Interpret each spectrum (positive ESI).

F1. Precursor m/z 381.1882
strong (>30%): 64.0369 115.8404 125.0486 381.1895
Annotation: Ion formula probably C18H30NaO7+. Another ion of the same compound would help confirm this. Some main peaks are unassigned, so the spectrum may be mixed. The spectrum may be mixed. Eluted at 29.5 min. Energy setting: 30.

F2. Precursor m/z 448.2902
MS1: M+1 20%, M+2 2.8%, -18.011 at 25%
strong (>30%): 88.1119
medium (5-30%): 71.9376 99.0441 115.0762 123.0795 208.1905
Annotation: Small ions: 99.0441 C5H7O2+, 88.1119 C5H14N+. Formula candidates: C22H42NO8+ 0.28. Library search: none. Eluted at 29.5 min. Energy setting: 30.

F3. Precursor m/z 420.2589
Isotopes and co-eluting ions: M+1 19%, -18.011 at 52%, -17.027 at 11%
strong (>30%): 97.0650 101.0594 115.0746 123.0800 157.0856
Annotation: Assigned ions: 123.0800 C8H11O+, 101.0594 C5H9O2+. Ion formula probably C20H38NO8+. (p = 0.59). Eluted at 29.5 min. Energy setting: 30.

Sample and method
Organism or sample type: Caenorhabditis elegans
Mass spectrometer: Thermo Orbitrap ID-X Tribrid
This injection: method: positive mode lipidomics, C18; time: day 1 adult; material: whole worms (day 1 adults); genotype: osm-8(dr170) ptr-23(dr180) double mutant; medium: NGM plates with OP50, 51 mM NaCl; chromatography: Reversed phase; Thermo Accucore Vanquish C18+ UHPLC (100 x 2.1mm, 1.5um)
Title: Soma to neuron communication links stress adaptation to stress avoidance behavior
